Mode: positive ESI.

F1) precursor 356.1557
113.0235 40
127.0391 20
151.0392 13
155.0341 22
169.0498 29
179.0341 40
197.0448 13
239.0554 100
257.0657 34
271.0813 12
Likely formula C13H22O10 ([M+NH4]+, ion C13H26NO10+). Estimated probability 0.89. RT 2.7 min.
Peak assignments: 113.0235 C5H5O3+; 127.0391 C6H7O3+; 151.0392 C8H7O3+; 155.0341 C7H7O4+; 169.0498 C8H9O4+ loss of C5H17NO6; 179.0341 C9H7O4+ loss of C4H19NO6; 239.0554 C11H11O6+ loss of C2H15NO4; 257.0657 C11H13O7+ loss of C2H13NO3; 271.0813 C12H15O7+ loss of CH11NO3

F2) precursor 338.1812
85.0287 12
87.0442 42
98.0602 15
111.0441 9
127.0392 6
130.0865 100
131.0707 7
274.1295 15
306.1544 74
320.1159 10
Tentative composition C14H28NO8+. This spectrum alone may not be enough to confirm it. Estimated probability 0.53. RT 2.7 min.
Peak assignments: 85.0287 C4H5O2+; 87.0442 C4H7O2+; 98.0602 C5H8NO+; 111.0441 C6H7O2+; 127.0392 C6H7O3+; 130.0865 C6H12NO2+; 131.0707 C6H11O3+; 274.1295 C12H20NO6+ loss of C2H8O2; 306.1544 C13H24NO7+ loss of CH4O

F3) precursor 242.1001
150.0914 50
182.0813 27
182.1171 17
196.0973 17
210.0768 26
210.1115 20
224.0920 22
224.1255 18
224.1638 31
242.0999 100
Tentative composition C9H17NNaO5+. This scan alone may not settle the call. Estimated probability 0.71. RT 2.9 min.
Peak assignments: 150.0914 C9H12NO+ loss of H5NaO4; 182.0813 C9H12NO3+ loss of H5NaO2; 242.0999 C9H17NNaO5+ precursor

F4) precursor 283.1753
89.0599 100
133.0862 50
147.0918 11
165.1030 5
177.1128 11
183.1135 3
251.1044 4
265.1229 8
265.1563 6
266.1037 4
Candidate ion formulas, none certain: C12H27O7+, score 0.63. If right, neutral C12H26O7, [M+H]+. Assuming C12H27O7+: fragment formulas: 177.1128 C8H17O4+, 133.0862 C6H13O3+, 89.0599 C4H9O2+. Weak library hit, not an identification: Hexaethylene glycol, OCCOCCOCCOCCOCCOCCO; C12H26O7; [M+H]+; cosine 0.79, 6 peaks. RT 2.9 min.

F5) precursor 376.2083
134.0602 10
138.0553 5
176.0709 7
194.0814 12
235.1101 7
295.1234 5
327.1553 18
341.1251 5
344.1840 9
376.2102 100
Candidate ion formulas, none certain: C16H30N3O7+, score 0.56. Assuming C16H30N3O7+: assigned ions: 327.1553 C15H23N2O6+, 194.0814 C10H12NO3+, 176.0709 C10H10NO2+, 138.0553 C7H8NO2+, 134.0602 C8H8NO+. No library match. RT 3.0 min.

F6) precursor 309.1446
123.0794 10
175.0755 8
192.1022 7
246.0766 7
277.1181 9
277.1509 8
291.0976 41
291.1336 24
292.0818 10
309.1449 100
The ion is C15H21N2O5+. Estimated probability 0.99. RT 3.0 min.
Peak assignments: 175.0755 C11H11O2+ loss of C4H10N2O3; 192.1022 C11H14NO2+ loss of C4H7NO3; 246.0766 C13H12NO4+ loss of C2H9NO; 277.1181 C14H17N2O4+ loss of CH4O; 291.1336 C15H19N2O4+ loss of H2O; 309.1449 C15H21N2O5+ precursor

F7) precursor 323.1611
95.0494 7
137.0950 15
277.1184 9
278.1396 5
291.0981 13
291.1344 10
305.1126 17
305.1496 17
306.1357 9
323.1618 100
Tentative composition C16H23N2O5+. This scan alone may not settle the call. Estimated probability 0.77. RT 3.0 min.
Peak assignments: 95.0494 C6H7O+; 277.1184 C14H17N2O4+ loss of C2H6O; 278.1396 C15H20NO4+ loss of CH3NO; 291.1344 C15H19N2O4+ loss of CH4O; 305.1496 C16H21N2O4+ loss of H2O; 323.1618 C16H23N2O5+ precursor

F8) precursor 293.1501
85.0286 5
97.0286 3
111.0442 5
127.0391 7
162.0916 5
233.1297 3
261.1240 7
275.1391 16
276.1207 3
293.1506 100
Likely formula C15H20N2O4 ([M+H]+, ion C15H21N2O4+). This scan alone may not settle the call. Estimated probability 0.72. RT 3.0 min.
Peak assignments: 85.0286 C4H5O2+; 97.0286 C5H5O2+ loss of C10H16N2O2; 111.0442 C6H7O2+ loss of C9H14N2O2; 127.0391 C6H7O3+ loss of C9H14N2O; 162.0916 C10H12NO+ loss of C5H9NO3; 261.1240 C14H17N2O3+ loss of CH4O; 275.1391 C15H19N2O3+ loss of H2O; 293.1506 C15H21N2O4+ precursor

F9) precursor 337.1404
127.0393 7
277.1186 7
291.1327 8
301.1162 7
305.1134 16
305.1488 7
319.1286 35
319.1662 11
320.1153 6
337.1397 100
Likely formula C16H20N2O6 ([M+H]+, ion C16H21N2O6+). Estimated probability 0.73. RT 3.0 min.
Peak assignments: 127.0393 C6H7O3+; 277.1186 C14H17N2O4+ loss of C2H4O2; 305.1134 C15H17N2O5+ loss of CH4O; 319.1286 C16H19N2O5+ loss of H2O; 337.1397 C16H21N2O6+ precursor

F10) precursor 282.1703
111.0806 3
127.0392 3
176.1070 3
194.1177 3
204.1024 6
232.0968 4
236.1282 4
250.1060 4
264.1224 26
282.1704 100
Tentative composition C15H24NO4+. RT 3.0 min.

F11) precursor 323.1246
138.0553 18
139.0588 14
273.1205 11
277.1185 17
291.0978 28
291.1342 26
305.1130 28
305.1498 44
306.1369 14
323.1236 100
Tentative composition C15H19N2O6+. Estimated probability 0.76. RT 3.1 min.
Peak assignments: 138.0553 C7H8NO2+ loss of C8H11NO4; 277.1185 C14H17N2O4+ loss of CH2O2; 291.0978 C14H15N2O5+ loss of CH4O; 305.1130 C15H17N2O5+ loss of H2O; 323.1236 C15H19N2O6+ precursor

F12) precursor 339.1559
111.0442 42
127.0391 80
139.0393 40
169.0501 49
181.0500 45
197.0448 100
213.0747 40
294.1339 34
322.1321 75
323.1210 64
Tentative composition C16H23N2O6+. This scan alone may not settle the call. Estimated probability 0.76. RT 3.1 min.
Peak assignments: 111.0442 C6H7O2+; 127.0391 C6H7O3+; 139.0393 C7H7O3+; 169.0501 C8H9O4+ loss of C8H14N2O2; 181.0500 C9H9O4+ loss of C7H14N2O2; 197.0448 C9H9O5+ loss of C7H14N2O; 294.1339 C15H20NO5+ loss of CH3NO

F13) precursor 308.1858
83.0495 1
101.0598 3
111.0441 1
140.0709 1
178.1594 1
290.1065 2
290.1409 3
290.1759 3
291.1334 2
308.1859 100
Likely formula C17H25NO4 ([M+H]+, ion C17H26NO4+). Estimated probability 0.71. RT 3.1 min.
Peak assignments: 83.0495 C5H7O+; 101.0598 C5H9O2+; 111.0441 C6H7O2+ loss of C11H19NO2; 140.0709 C7H10NO2+ loss of C10H16O2; 178.1594 C12H20N+ loss of C5H6O4; 290.1759 C17H24NO3+ loss of H2O; 308.1859 C17H26NO4+ precursor
Candidates for C17H25NO4 [M+H]+, with the chance of each: CC1CC(C2CCC3C4C(CCCN23)OC(=O)C4C)OC1=O (19%); CCC1C2OC(=O)C(C)C2C23CCN4CCCCC1(O2)C43O (15%); other (66%)

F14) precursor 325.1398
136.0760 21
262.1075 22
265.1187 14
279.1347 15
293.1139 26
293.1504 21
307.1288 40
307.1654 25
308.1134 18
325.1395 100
Tentative composition C15H21N2O6+. This scan alone may not settle the call. Estimated probability 0.89. RT 3.1 min.
Peak assignments: 136.0760 C8H10NO+ loss of C7H11NO5; 262.1075 C14H16NO4+ loss of CH5NO2; 265.1187 C13H17N2O4+ loss of C2H4O2; 279.1347 C14H19N2O4+ loss of CH2O2; 293.1139 C14H17N2O5+ loss of CH4O; 307.1288 C15H19N2O5+ loss of H2O; 308.1134 C15H18NO6+ loss of NH3; 325.1395 C15H21N2O6+ precursor

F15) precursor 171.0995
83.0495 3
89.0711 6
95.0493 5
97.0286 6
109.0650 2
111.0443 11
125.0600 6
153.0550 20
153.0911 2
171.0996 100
Tentative composition C7H16NaO3+. Another ion of the same compound would help confirm this. RT 3.1 min.

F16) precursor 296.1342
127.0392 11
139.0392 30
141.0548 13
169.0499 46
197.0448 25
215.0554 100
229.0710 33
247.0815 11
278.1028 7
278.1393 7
Likely formula C11H18O8 ([M+NH4]+, ion C11H22NO8+). Estimated probability 0.90. RT 3.2 min.
Peak assignments: 127.0392 C6H7O3+ loss of C5H15NO5; 139.0392 C7H7O3+ loss of C4H15NO5; 141.0548 C7H9O3+ loss of C4H13NO5; 169.0499 C8H9O4+ loss of C3H13NO4; 197.0448 C9H9O5+ loss of C2H13NO3; 215.0554 C9H11O6+ loss of C2H11NO2; 229.0710 C10H13O6+ loss of CH9NO2; 247.0815 C10H15O7+ loss of CH7NO

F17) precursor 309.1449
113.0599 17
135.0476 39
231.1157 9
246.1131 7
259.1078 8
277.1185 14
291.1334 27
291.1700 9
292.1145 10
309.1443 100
The ion is C15H21N2O5+. This scan alone may not settle the call. RT 3.2 min.

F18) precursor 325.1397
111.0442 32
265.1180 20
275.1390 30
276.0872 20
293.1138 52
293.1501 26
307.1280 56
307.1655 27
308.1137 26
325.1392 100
Tentative composition C15H21N2O6+. Estimated probability 0.72. RT 3.3 min.
Peak assignments: 111.0442 C6H7O2+; 265.1180 C13H17N2O4+ loss of C2H4O2; 276.0872 C14H14NO5+ loss of CH7NO; 293.1138 C14H17N2O5+ loss of CH4O; 308.1137 C15H18NO6+ loss of NH3; 325.1392 C15H21N2O6+ precursor

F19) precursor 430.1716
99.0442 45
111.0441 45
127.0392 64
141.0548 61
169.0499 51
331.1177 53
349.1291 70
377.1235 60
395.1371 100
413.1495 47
Likely formula C19H24O10 ([M+NH4]+, ion C19H28NO10+). Estimated probability 0.97. RT 3.4 min.
Peak assignments: 99.0442 C5H7O2+; 111.0441 C6H7O2+; 127.0392 C6H7O3+; 141.0548 C7H9O3+; 169.0499 C8H9O4+; 331.1177 C18H19O6+ loss of CH9NO4; 349.1291 C18H21O7+ loss of CH7NO3; 377.1235 C19H21O8+ loss of 2 H2O + NH3

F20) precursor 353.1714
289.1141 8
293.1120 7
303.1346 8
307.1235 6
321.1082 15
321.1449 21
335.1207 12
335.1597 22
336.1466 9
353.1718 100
Losses from the precursor: H2O to 335.1597, CH4O to 321.1449. No confident formula. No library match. RT 3.4 min.

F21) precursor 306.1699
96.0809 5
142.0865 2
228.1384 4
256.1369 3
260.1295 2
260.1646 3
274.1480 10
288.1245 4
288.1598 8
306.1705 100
The ion is C17H24NO4+. Estimated probability 0.93. RT 3.4 min.
Peak assignments: 96.0809 C6H10N+; 142.0865 C7H12NO2+ loss of C10H12O2; 228.1384 C15H18NO+ loss of C2H6O3; 260.1646 C16H22NO2+ loss of CH2O2; 288.1598 C17H22NO3+ loss of H2O; 306.1705 C17H24NO4+ precursor
Candidates for C17H23NO4 [M+H]+, with the chance of each: COC1CC=C2CCN3CCCC4(O)COC(=O)C=C4C23C1 (13%); COC1CC=C2CCN3CCCC4(CO)OC(=O)C=C4C23C1 (13%); other (74%)

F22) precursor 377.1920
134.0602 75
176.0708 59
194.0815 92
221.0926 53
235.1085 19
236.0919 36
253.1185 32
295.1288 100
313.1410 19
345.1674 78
Likely formula C16H28N2O8 ([M+H]+, ion C16H29N2O8+). Estimated probability 0.88. RT 3.4 min.
Peak assignments: 134.0602 C8H8NO+; 176.0708 C10H10NO2+; 194.0815 C10H12NO3+ loss of C6H17NO5; 295.1288 C14H19N2O5+ loss of C2H10O3

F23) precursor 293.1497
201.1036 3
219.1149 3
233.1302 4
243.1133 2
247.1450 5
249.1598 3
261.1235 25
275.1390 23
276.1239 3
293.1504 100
The ion is C15H21N2O4+. This scan alone may not settle the call. Estimated probability 0.98. RT 3.5 min.
Peak assignments: 243.1133 C14H15N2O2+ loss of CH6O2; 247.1450 C14H19N2O2+ loss of CH2O2; 249.1598 C14H21N2O2+ loss of CO2; 261.1235 C14H17N2O3+ loss of CH4O; 275.1390 C15H19N2O3+ loss of H2O; 276.1239 C15H18NO4+ loss of NH3; 293.1504 C15H21N2O4+ precursor

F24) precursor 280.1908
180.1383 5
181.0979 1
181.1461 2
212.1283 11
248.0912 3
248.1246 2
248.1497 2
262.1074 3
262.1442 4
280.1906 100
Tentative composition C16H26NO3+. Estimated probability 0.81. RT 3.5 min.
Peak assignments: 180.1383 C11H18NO+ loss of C5H8O2; 212.1283 C11H18NO3+ loss of C5H8; 280.1906 C16H26NO3+ precursor

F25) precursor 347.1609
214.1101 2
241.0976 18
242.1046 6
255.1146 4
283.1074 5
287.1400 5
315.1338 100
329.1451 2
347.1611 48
Tentatively COc1cc(-c2nc3c(n2O)C(=O)CC(C)(C)C3)cc(OC)c1OC or a related isomer (C18H22N2O5, [M+H]+). Estimated probability 0.52. RT 3.7 min.
Peak assignments: 241.0976 C14H13N2O2+ loss of C4H10O3; 283.1074 C16H15N2O3+ loss of C2H8O2; 287.1400 C16H19N2O3+ loss of C2H4O2; 315.1338 C17H19N2O4+ loss of CH4O; 347.1611 C18H23N2O5+ precursor

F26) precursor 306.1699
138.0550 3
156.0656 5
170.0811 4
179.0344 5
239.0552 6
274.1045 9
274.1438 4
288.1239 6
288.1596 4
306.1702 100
Tentative composition C17H24NO4+. Estimated probability 0.82. RT 3.7 min.
Peak assignments: 138.0550 C7H8NO2+ loss of C10H16O2; 156.0656 C7H10NO3+ loss of C10H14O; 170.0811 C8H12NO3+ loss of C9H12O; 179.0344 C9H7O4+ loss of C8H17N; 274.1438 C16H20NO3+ loss of CH4O; 288.1596 C17H22NO3+ loss of H2O; 306.1702 C17H24NO4+ precursor

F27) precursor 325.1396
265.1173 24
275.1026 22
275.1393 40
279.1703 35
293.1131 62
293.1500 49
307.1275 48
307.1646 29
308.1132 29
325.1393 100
Tentative composition C15H21N2O6+. Estimated probability 0.83. RT 3.8 min.
Peak assignments: 275.1026 C14H15N2O4+ loss of CH6O2; 293.1131 C14H17N2O5+ loss of CH4O; 308.1132 C15H18NO6+ loss of NH3; 325.1393 C15H21N2O6+ precursor

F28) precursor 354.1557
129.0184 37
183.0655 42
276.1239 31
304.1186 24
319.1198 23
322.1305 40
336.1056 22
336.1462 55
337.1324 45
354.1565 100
Tentative composition C17H24NO7+. RT 3.8 min.

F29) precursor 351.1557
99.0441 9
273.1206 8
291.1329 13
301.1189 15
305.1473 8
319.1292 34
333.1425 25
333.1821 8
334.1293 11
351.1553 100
Tentative composition C17H23N2O6+. Estimated probability 0.75. RT 3.8 min.
Peak assignments: 99.0441 C5H7O2+; 273.1206 C12H19NO6+•; 301.1189 C16H17N2O4+ loss of CH6O2; 319.1292 C16H19N2O5+ loss of CH4O; 334.1293 C17H20NO6+ loss of NH3; 351.1553 C17H23N2O6+ precursor

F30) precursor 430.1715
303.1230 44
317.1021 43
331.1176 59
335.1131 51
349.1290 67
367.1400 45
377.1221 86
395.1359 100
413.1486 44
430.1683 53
No confident formula. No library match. RT 3.8 min.

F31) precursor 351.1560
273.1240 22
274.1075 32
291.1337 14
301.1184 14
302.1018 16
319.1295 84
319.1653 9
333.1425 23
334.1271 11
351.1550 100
Tentative composition C17H23N2O6+. This scan alone may not settle the call. Estimated probability 0.69. RT 3.9 min.
Peak assignments: 273.1240 C15H17N2O3+ loss of C2H6O3; 274.1075 C15H16NO4+ loss of C2H7NO2; 291.1337 C15H19N2O4+ loss of C2H4O2; 301.1184 C16H17N2O4+ loss of CH6O2; 302.1018 C16H16NO5+ loss of CH7NO; 319.1295 C16H19N2O5+ loss of CH4O; 351.1550 C17H23N2O6+ precursor

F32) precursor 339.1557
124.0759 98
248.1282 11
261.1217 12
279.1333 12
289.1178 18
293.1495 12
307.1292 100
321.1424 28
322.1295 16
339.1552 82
Tentative composition C19H24NaO4+. Another ion of the same compound would help confirm this. RT 4.0 min.

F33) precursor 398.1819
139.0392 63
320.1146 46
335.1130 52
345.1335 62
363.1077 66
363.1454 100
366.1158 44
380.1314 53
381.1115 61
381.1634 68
Losses from the precursor: H2O + NH3 to 363.1454. Fragments with one fitting formula: 139.0392 C7H7O3+. No confident formula. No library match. RT 4.0 min.

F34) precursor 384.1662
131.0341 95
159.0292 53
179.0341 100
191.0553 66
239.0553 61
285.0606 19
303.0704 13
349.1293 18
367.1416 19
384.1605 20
Tentative composition C18H26NO8+. This scan alone may not settle the call. Estimated probability 0.65. RT 4.0 min.
Peak assignments: 131.0341 C5H7O4+; 159.0292 C6H7O5+; 179.0341 C9H7O4+; 191.0553 C7H11O6+ loss of C11H15NO2; 239.0553 C11H11O6+ loss of C7H15NO2; 285.0606 C12H13O8+ loss of C6H13N; 349.1293 C18H21O7+ loss of H2O + NH3

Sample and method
Species named by the depositors: Coral reef
Run details: setting: coral reef, Mo'orea (mesocosm incubation); material: seawater exudate (dissolved organic matter)
Study: IIN - Coral Reef Metabolites Moorea
